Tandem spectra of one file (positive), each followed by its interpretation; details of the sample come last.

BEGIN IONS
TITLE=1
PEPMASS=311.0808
156.076 999 C6H10N3O2+ from *Nc1cc(OC)nc(OC)n1
108.044 423 C6H6NO+
156.011 404 C6H6NO2S+ from *S(=O)(=O)c1ccc(N)cc1
92.049 213 C6H6N+ from *c1ccc(N)cc1
311.081 163 C12H15N4O4S+ (precursor)
245.103 145 C12H13N4O2+ (H2O2S lost)
173.058 109
218.021 95 C6H8N3O4S+ from *S(=O)(=O)Nc1cc(OC)nc(OC)n1
154.060 75 C6H8N3O2+ from *Nc1cc(OC)nc(OC)n1
155.069 62 C8H11O3+
157.079 56
230.080 55
127.050 54 C5H7N2O2+
141.052 41
109.047 32
157.015 24
END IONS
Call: [M+H]+ of C12H14N4O4S, probably Sulfadimethoxine, COc1cc(NS(=O)(=O)c2ccc(N)cc2)nc(OC)n1. Class: Benzene and substituted derivatives. It comes off at 3.9 min.
Structure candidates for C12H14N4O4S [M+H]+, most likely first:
- Sulfadimethoxine, COc1cc(NS(=O)(=O)c2ccc(N)cc2)nc(OC)n1 0.79
- sulphamoprine, COc1cc(OC)nc(NS(=O)(=O)c2ccc(N)cc2)n1 0.09
- Sulfadoxine, COc1ncnc(NS(=O)(=O)c2ccc(N)cc2)c1OC 0.05
- other 0.07

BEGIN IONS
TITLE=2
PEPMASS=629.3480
629.350 999 C30H54NaO12+ (precursor)
427.229 268
225.108 93 C10H18NaO4+
428.230 51
357.154 26 C17H25O8+
509.265 22
END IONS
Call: Ion formula probably C30H54NaO12+. It comes off at 6.0 min.

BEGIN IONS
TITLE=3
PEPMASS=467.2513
467.251 999 C22H35N4O7+ (precursor)
362.208 328 C19H28N3O4+
425.240 197 C20H33N4O6+ (C2H2O lost)
318.214 128 C18H28N3O2+
423.259 114 C21H35N4O5+ (CO2 lost)
380.218 57
363.210 51
191.117 48 C11H15N2O+
193.133 44 C11H17N2O+
296.162 42 C19H22NO2+
252.171 35
320.198 35
336.231 34 C21H28N4+•
379.270 29 C20H35N4O3+ (C2O4 lost)
381.248 26 C19H33N4O4+ (C3H2O3 lost)
297.161 26
426.246 25
379.240 25
337.269 24
130.087 24
421.245 22 C21H33N4O5+ (CH2O2 lost)
407.225 21 C20H31N4O5+ (C2H4O2 lost)
END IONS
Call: Ion formula probably C22H35N4O7+. It comes off at 2.6 min.
Structure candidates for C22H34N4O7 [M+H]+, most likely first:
- CC(=O)NC(CCCCN=c1ccn(CCCCC(NC(C)=O)C(=O)O)c(C)c1O)C(=O)O 0.23
- other 0.77

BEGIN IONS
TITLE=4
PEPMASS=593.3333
344.172 999 C22H22N3O+
343.166 577
593.333 315 C33H45N4O6+ (precursor)
345.177 199
468.249 188
469.256 156 C28H37O6+
470.261 47
591.316 32
346.179 28
END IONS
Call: C33H45N4O6+; most likely C33H44N4O6 as [M+H]+. No structure assigned. Class: Tetrapyrroles and derivatives. It comes off at 4.1 min.
Structure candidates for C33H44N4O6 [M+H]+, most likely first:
- CCC1=C(C)C(Cc2[nH]c(C=C3N=C(CC4NC(=O)C(C)C4CC)C(C)=C3CCC(=O)O)c(CCC(=O)O)c2C)NC1=O (in silico) 0.16
- other 0.84

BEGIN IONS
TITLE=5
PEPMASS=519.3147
519.312 999 C24H48NaO10+ (precursor)
461.310 223 C24H45O8+ (H3NaO2 lost)
462.304 60
END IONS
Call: [M+Na]+ of C24H48O10; best candidate, uncertain: CCCCCCCCOCCOCCOCCOCCOCCOCCOCCOCC(=O)O. Class: Carboxylic acids and derivatives. It comes off at 5.9 min.
Structure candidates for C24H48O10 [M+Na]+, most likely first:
- CCCCCCCCOCCOCCOCCOCCOCCOCCOCCOCC(=O)O 0.60
- other 0.40

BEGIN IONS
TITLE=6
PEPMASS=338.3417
97.100 999 C7H13+
111.080 988 C7H11O+
121.101 939 C9H13+
135.116 939 C10H15+
83.083 921
338.341 732 C22H44NO+ (precursor)
93.069 697 C7H9+
100.074 679 C5H10NO+
107.084 622
163.147 616 C12H19+
69.068 605 C5H9+
102.088 573
88.074 538 C4H10NO+
114.091 478 C6H12NO+
149.133 475
81.071 464 C6H9+
97.062 464
79.056 415
125.095 411 C8H13O+
177.165 408
83.047 383
184.174 380
END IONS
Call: Tentatively the lipid FA 22:1 amide (C22H43NO, [M+H]+). It comes off at 9.8 min.

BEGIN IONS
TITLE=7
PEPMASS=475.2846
475.288 999 C22H44NaO9+ (precursor)
417.284 206 C22H41O7+ (H3NaO2 lost)
418.282 30
END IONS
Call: C22H44NaO9+; most likely C22H44O9 as [M+Na]+. No structure assigned. It comes off at 5.9 min.
Structure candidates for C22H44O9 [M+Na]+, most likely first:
- CCCCCCCCOCCOCCOCCOCCOCCOCCOCC(=O)O 0.46
- other 0.54

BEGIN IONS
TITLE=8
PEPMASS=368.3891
368.389 999 C24H50NO+ (precursor)
88.076 106 C4H10NO+
102.090 61 C5H12NO+
85.099 49
END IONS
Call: Tentatively 4-icosylmorpholine, CCCCCCCCCCCCCCCCCCCCN1CCOCC1 or a related isomer (C24H49NO, [M+H]+). It comes off at 10.4 min.
Structure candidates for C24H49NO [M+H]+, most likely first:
- 4-icosylmorpholine, CCCCCCCCCCCCCCCCCCCCN1CCOCC1 0.54
- N-icosylbutanamide, CCCCCCCCCCCCCCCCCCCCNC(=O)CCC 0.06
- N-docosylacetamide, CCCCCCCCCCCCCCCCCCCCCCNC(C)=O 0.05
- other 0.35

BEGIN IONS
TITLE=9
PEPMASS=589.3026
464.218 999
465.224 974 C28H33O6+
466.233 553
589.300 243 C33H41N4O6+ (precursor)
348.209 235 C15H30N3O6+
421.235 208
392.197 158
346.192 149
299.138 146 C17H19N2O3+
467.244 126 C29H31N4O2+
407.219 103
333.185 96 C23H25O2+
447.207 79 C30H27N2O2+
406.217 68 C29H28NO+
422.239 62
393.205 60
300.146 57 C20H18N3+
349.212 46
572.278 45
END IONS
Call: C33H41N4O6+; most likely C33H40N4O6 as [M+H]+. No structure assigned. Class: Tetrapyrroles and derivatives. It comes off at 4.6 min.
Structure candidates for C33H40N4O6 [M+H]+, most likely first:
- CC=C1C(=CC2=NC(=Cc3[nH]c(CC4NC(=O)C(CC)=C4C)c(C)c3CCC(=O)O)C(CCC(=O)O)=C2C)NC(=O)C1C (in silico) 0.13
- other 0.87

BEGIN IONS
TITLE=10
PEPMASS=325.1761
325.175 999 C16H25N2O5+ (precursor)
225.122 322 C11H17N2O3+
207.112 286 C11H15N2O2+
126.054 66 C6H8NO2+
101.061 63
END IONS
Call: C16H25N2O5+; most likely C16H24N2O5 as [M+H]+. No structure assigned. It comes off at 2.8 min.
Structure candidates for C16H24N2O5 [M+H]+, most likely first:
- Z-DAP(BOC)-OL, CC(C)(C)OC(=O)NCC(CO)NC(=O)OCc1ccccc1 0.13
- CC(C)(C)OC(=O)NC(CO)CNC(=O)OCc1ccccc1 0.08
- other 0.79

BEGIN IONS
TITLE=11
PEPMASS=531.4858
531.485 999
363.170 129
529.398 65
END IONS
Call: Composition C32H64N2NaO2+; not identified further. Another ion of the same compound would help confirm this. It comes off at 10.6 min.

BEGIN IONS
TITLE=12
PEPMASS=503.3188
503.320 999 C24H48NaO9+ (precursor)
445.315 186 C24H45O7+ (H3NaO2 lost)
501.298 101
END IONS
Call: C24H48NaO9+; most likely C24H48O9 as [M+Na]+. No structure assigned. This scan alone may not settle the call. It comes off at 6.6 min.
Structure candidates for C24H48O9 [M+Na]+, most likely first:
- CCCCCCCCCCOCCOCCOCCOCCOCCOCCOCC(=O)O 0.33
- other 0.67

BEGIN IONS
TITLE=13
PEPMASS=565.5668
310.311 999 C20H40NO+
282.280 956 C18H36NO+
311.314 263
299.306 207 C18H39N2O+
327.338 203
309.326 197 C20H41N2+
283.283 140
281.295 131 C18H37N2+
565.568 72 C36H73N2O2+ (precursor)
328.340 60
300.310 40
284.285 27
312.310 20
END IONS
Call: Likely N-[2-(hexadecanoylamino)ethyl]octadecanamide, CCCCCCCCCCCCCCCCCC(=O)NCCNC(=O)CCCCCCCCCCCCCCC or a close isomer (C36H72N2O2, [M+H]+). Class: Fatty Acyls. It comes off at 9.6 min.
Structure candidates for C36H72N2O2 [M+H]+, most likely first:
- N-[2-(hexadecanoylamino)ethyl]octadecanamide, CCCCCCCCCCCCCCCCCC(=O)NCCNC(=O)CCCCCCCCCCCCCCC 0.73
- other 0.27

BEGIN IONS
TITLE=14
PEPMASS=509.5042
254.248 999 C16H32NO+
282.281 727
226.217 287 C14H28NO+
253.262 216 C16H33N2+
283.282 182
310.310 168 C20H40NO+
271.275 143 C16H35N2O+
299.304 132 C18H39N2O+
281.292 123 C18H37N2+
255.250 119
227.219 57
311.316 48
225.234 45
284.288 43
509.506 41 C32H65N2O2+ (precursor)
300.310 36
309.324 36
243.241 34
END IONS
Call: Tentatively N-[2-(tetradecanoylamino)ethyl]hexadecanamide, CCCCCCCCCCCCCCCC(=O)NCCNC(=O)CCCCCCCCCCCCC or a related isomer (C32H64N2O2, [M+H]+). Class: Fatty Acyls. It comes off at 10.6 min.
Structure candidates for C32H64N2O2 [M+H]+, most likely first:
- N-[2-(tetradecanoylamino)ethyl]hexadecanamide, CCCCCCCCCCCCCCCC(=O)NCCNC(=O)CCCCCCCCCCCCC 0.50
- other 0.50

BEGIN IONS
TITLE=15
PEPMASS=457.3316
149.096 999 C10H13O+
189.165 373
411.325 335 C28H43O2+ (CH2O2 lost)
187.148 327 C14H19+
185.132 311 C14H17+
231.139 286
145.100 283 C11H13+
147.117 266 C11H15+
193.159 262 C13H21O+
161.133 257 C12H17+
439.318 255 C29H43O3+ (H2O lost)
175.146 230 C13H19+
119.086 221 C9H11+
233.152 213 C15H21O2+
133.101 192 C10H13+
121.100 191 C9H13+
177.163 185 C13H21+
173.129 177
412.330 177 C28H44O2+•
109.101 169 C8H13+
159.115 158 C12H15+
217.158 156 C15H21O+
END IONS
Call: C29H45O4+; most likely C29H44O4 as [M+H]+. No structure assigned. It comes off at 6.3 min.
Structure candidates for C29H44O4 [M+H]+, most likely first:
- 30-Norhederagenin, C=C1CCC2(C(=O)O)CCC3(C)C(=CCC4C5(C)CCC(O)C(C)(CO)C5CCC43C)C2C1 0.11
- CC(C)=CCCC1=C2C(CC3(C)C2CC(O)C2C4(C)CCC(O)C(C)C4CCC23C)OC1=O 0.04
- other 0.85

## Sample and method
Source: Mus musculus
Mass spectrometer: maXis
Study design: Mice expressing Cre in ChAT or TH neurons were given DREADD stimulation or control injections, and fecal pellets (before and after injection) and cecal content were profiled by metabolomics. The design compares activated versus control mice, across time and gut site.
Material: cecal content
Time: post-injection day 10
Genotype: TH-Cre
Method: C18 UHPLC maXis positive
Latitude and longitude as deposited: 34.15 N, 118.14 W
Treatment: control (no stimulation)
Extract: 50% methanol
Title: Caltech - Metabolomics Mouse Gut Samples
